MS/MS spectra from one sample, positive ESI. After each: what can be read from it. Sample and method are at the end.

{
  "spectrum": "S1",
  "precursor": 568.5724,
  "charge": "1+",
  "ms2": [[89.0600, 4], [281.2944, 32, "C18H37N2+"], [282.2778, 100, "C18H36NO+"], [283.2821, 22], [299.3055, 27, "C18H39N2O+"], [300.3076, 5], [537.5356, 15, "C34H69N2O2+ loss of CH5N"], [538.5393, 4]]
}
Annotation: [M+NH4]+ of C35H70N2O2; a weak lead is N-[2-(hexadecanoylamino)ethyl]heptadecanamide, CCCCCCCCCCCCCCCCC(=O)NCCNC(=O)CCCCCCCCCCCCCCC or something close to it. Confidence 0.60. tR 6.0 min.
Ranked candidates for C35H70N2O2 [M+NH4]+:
  N-[2-(hexadecanoylamino)ethyl]heptadecanamide, CCCCCCCCCCCCCCCCC(=O)NCCNC(=O)CCCCCCCCCCCCCCC 0.60
  something else 0.40

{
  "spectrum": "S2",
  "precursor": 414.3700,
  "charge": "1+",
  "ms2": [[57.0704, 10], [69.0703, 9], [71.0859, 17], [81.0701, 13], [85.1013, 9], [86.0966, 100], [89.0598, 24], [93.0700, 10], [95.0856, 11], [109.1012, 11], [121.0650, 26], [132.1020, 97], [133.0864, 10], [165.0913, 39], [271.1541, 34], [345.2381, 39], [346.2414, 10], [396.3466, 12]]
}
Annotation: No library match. No formula scored well. Low-mass fragments fit 109.1012 C8H13+, 95.0856 C7H11+, 93.0700 C7H9+, 89.0598 C4H9O2+, 86.0966 C5H12N+, 85.1013 C6H13+, 81.0701 C6H9+, 71.0859 C5H11+, 69.0703 C5H9+, 57.0704 C4H9+. tR 5.4 min.

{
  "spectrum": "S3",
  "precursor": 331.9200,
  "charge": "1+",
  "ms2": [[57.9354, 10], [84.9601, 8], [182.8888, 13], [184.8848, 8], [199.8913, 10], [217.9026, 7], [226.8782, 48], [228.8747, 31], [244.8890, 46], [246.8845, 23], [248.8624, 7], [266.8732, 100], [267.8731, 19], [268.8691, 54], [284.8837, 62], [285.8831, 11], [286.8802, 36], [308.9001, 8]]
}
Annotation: Likely inorganic or metal-containing ion. Confidence 0.80. tR 7.8 min.

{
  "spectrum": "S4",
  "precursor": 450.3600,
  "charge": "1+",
  "ms2": [[69.0703, 12, "C5H9+"], [81.0701, 17, "C6H9+"], [85.0285, 9, "C4H5O2+"], [95.0858, 16, "C7H11+"], [97.1012, 6, "C7H13+"], [107.0855, 9, "C8H11+"], [109.1009, 9, "C8H13+"], [119.0857, 43, "C9H11+"], [123.1170, 8, "C9H15+"], [135.1169, 7, "C10H15+"], [137.0598, 100, "C8H9O2+"], [149.1325, 6, "C11H17+"], [163.0754, 8, "C10H11O2+"], [177.0912, 31, "C11H13O2+"], [191.1065, 19, "C12H15O2+"], [397.3117, 16, "C27H41O2+ loss of 2 H2O + NH3"], [415.3195, 7, "C27H43O3+ loss of H2O + NH3"], [450.3554, 11, "C27H48NO4+ (precursor)"]]
}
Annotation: Ion formula probably C27H48NO4+. Confidence 0.65. tR 5.3 min.
Ranked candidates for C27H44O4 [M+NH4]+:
  Cc1cc(O)cc2c1OC(C)(CCCC(C)CCCC(C)CCCC(C)C(=O)O)CC2 0.40
  something else 0.60

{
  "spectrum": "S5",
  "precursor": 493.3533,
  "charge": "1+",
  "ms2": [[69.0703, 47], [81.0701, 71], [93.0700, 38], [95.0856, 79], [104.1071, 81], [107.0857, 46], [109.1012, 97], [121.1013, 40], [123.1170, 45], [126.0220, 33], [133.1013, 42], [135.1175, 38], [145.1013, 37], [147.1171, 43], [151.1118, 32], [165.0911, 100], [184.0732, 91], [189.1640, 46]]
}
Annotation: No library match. Formula candidates: C30H45N4O2+ (100% of fragment height). Low-mass fragments fit 147.1171 C11H15+, 145.1013 C11H13+, 135.1175 C10H15+, 133.1013 C10H13+, 123.1170 C9H15+, 121.1013 C9H13+, 109.1012 C8H13+, 107.0857 C8H11+, 104.1071 C5H14NO+, 95.0856 C7H11+, 93.0700 C7H9+, 81.0701 C6H9+, 69.0703 C5H9+. tR 5.0 min.

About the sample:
Species: Mus musculus
Acquired on: Q Exactive
Preparation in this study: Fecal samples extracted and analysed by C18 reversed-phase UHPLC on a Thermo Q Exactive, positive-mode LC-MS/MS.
Latitude and longitude as deposited: 42.06 N, 87.67 W
Treatment: control (no sleep disruption)
Medium: high-fat diet
Material: feces
Time: day 4 of sleep disruption
Method: C18 RP UHPLC, Q Exactive, positive mode
Strain: C57BL/6N
Study: ONR MouseStudy
